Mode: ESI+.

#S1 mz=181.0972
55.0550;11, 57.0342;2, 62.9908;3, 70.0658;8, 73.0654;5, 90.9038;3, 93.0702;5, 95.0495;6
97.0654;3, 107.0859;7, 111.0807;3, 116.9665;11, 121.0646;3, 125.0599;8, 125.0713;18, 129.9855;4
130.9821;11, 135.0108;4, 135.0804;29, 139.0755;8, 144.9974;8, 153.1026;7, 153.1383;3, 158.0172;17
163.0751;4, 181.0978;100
Ion formula C9H13N2O2+; adduct and structure open. It comes off at 0.4 min.

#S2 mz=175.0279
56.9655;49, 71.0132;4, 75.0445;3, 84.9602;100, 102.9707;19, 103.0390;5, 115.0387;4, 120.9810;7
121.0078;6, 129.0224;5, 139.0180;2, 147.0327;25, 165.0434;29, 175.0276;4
Probably not a sample metabolite as such: calcium adduct ion, CaC5H11O4+. (p = 0.69). It comes off at 0.3 min.

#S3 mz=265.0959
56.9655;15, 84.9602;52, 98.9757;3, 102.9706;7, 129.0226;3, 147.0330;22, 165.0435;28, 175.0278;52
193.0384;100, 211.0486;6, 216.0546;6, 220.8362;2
Probably not a sample metabolite as such: calcium adduct ion, CaC9H21O6+. (p = 0.94). It comes off at 0.3 min.

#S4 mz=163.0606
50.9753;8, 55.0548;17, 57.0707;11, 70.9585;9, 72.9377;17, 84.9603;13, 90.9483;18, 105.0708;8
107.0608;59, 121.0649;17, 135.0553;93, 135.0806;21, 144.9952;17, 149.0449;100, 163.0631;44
Reads as siloxane background ion. A better scan would help confirm this. (p = 0.93). It comes off at 0.4 min.

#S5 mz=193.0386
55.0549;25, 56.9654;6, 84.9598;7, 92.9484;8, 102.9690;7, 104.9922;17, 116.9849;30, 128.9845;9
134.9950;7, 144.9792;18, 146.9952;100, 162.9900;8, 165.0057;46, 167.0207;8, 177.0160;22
Probably not a sample metabolite as such: calcium adduct ion, CaC6H12NO2Na+. (p = 0.55). It comes off at 0.3 min.

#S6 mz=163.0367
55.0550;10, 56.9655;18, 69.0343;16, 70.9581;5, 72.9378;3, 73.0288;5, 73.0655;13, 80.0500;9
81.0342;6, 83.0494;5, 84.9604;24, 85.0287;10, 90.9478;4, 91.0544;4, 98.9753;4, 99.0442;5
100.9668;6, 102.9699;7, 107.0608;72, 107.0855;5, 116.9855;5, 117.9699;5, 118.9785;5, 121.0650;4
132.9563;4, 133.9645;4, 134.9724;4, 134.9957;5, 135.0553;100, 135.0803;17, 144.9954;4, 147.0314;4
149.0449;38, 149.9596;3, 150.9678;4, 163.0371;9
Ion formula C7H8NaO3+; adduct and structure open. Another ion of the same compound would help confirm this. Some main peaks are unassigned, so the spectrum may be mixed. It comes off at 0.3 min.

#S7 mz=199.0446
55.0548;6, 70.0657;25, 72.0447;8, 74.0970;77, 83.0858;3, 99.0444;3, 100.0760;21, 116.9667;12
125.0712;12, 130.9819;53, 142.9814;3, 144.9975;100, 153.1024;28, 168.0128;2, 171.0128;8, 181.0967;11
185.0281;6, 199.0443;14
Losses from the precursor: C5H8 to 130.9819. Small ions: 72.0447 C3H6NO+, 55.0548 C4H7+. Formula: undetermined. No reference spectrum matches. It comes off at 0.4 min.

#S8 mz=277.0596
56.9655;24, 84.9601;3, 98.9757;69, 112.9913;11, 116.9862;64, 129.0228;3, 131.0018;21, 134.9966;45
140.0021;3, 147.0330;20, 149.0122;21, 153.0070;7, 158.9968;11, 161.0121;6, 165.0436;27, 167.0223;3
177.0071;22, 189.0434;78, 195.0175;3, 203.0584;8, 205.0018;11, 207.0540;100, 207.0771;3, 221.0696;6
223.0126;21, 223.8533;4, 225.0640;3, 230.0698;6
Probably not a sample metabolite as such: calcium adduct ion, CaC9H17O7+. (p = 0.93). It comes off at 0.3 min.

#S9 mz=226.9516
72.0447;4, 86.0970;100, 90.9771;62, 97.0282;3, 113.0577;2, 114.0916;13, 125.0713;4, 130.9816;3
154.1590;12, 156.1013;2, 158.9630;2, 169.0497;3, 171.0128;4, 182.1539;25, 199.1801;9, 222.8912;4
Probably not a sample metabolite as such: salt cluster ion, C3H3O6Na4+. (p = 0.97). It comes off at 0.3 min.

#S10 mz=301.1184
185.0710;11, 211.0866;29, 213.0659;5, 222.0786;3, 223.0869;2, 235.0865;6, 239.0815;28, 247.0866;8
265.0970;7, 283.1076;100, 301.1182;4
Tentatively 3,4,5-trihydroxy-1-(9H-pyrido[3,4-b]indol-1-yl)pentan-1-one, O=C(CC(O)C(O)CO)c1nccc2c1[nH]c1ccccc12 (C16H16N2O4, [M+H]+). (p = 0.64). It comes off at 0.3 min.
Peaks:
- 301.1182 = C16H17N2O4+ (precursor)
- 283.1076 = C16H15N2O3+
- 265.0970 = C16H13N2O2+
- 247.0866 = C16H11N2O+
- 239.0815 = C14H11N2O2+
- 235.0865 = C15H11N2O+
- 213.0659 = C12H9N2O2+
- 211.0866 = C13H11N2O+
- 185.0710 = C11H9N2O+
Possible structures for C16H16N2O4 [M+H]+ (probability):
- 3,4,5-trihydroxy-1-(9H-pyrido[3,4-b]indol-1-yl)pentan-1-one, O=C(CC(O)C(O)CO)c1nccc2c1[nH]c1ccccc12 0.64
- 3,4,5-trihydroxy-2-(9H-pyrido[3,4-b]indol-1-yl)pentanal, O=CC(c1nccc2c1[nH]c1ccccc12)C(O)C(O)CO 0.03
- not listed 0.33

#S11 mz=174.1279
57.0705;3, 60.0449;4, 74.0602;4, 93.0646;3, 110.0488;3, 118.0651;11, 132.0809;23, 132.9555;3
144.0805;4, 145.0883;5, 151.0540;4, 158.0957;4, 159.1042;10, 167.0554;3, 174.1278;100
Tentatively 2,2,4-Trimethyl-1,2-dihydroquinoline, CC1=CC(C)(C)Nc2ccccc21 (C12H15N, [M+H]+). (p = 0.60). It comes off at 0.4 min.
Peaks:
- 174.1278 = C12H16N+ (precursor)
- 159.1042 = C11H13N+•
- 145.0883 = C10H11N+•
- 144.0805 = C10H10N+
- 132.0809 = C9H10N+
- 118.0651 = C8H8N+
- 57.0705 = C4H9+
Possible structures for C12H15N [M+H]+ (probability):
- 2,2,4-Trimethyl-1,2-dihydroquinoline, CC1=CC(C)(C)Nc2ccccc21 0.60
- not listed 0.40

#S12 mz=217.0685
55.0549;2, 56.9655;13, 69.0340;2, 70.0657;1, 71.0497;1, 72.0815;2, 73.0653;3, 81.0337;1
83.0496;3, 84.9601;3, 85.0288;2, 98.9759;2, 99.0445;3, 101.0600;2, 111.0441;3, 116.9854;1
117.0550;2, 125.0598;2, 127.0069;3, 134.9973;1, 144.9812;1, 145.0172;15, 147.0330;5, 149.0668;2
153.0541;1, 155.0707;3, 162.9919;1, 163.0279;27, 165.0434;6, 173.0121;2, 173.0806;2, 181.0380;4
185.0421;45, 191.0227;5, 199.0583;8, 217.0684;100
Ion C7H14NaO6+, likely [M+Na]+ of C7H14O6; structure open. It comes off at 0.3 min.

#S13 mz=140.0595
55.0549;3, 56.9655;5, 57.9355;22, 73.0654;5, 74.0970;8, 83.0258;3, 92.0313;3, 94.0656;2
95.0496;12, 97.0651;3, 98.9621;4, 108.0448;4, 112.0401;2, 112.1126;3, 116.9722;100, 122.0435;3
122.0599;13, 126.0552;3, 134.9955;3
Small ions: 95.0496 C6H7O+. Formula: undetermined. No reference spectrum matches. It comes off at 0.3 min.

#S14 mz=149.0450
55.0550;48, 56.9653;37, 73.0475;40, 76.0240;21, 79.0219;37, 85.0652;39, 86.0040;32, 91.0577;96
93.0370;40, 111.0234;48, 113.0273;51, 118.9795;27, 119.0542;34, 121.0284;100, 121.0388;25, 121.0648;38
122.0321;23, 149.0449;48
Formula: undetermined. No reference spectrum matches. It comes off at 0.3 min.

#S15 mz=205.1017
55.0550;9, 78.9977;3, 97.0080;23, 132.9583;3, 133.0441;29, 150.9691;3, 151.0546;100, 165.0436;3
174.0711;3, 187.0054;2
Tentative formulas, best first: C16H13+ (27% of fragment height). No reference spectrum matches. It comes off at 0.3 min.

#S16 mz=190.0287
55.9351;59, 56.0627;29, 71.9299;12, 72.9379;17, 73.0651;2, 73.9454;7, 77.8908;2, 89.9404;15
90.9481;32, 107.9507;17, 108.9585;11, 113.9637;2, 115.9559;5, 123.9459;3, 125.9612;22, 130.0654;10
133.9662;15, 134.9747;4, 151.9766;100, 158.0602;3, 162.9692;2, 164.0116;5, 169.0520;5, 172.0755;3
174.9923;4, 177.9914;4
Reads as inorganic or metal-containing ion. (p = 0.80). It comes off at 0.4 min.

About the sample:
The study covers: Botrytis cinerea, Bacillus subtilis
Instrument: Q Exactive HF
Method: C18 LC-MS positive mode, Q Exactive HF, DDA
Project: Botrytis-Bacillus - Interaction
